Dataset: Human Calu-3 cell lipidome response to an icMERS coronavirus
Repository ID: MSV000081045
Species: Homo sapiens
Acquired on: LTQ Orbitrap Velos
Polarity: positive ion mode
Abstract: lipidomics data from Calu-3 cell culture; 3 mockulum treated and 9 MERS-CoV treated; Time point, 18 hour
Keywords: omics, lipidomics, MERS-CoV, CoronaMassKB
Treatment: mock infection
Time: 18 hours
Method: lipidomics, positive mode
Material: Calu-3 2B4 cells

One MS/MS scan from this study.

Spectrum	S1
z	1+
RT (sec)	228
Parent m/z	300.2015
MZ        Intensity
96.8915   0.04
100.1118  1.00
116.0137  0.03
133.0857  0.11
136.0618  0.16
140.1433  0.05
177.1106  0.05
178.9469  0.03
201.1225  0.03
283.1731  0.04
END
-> Low-mass fragments fit 100.1118 C6H14N+. No formula scored well. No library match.
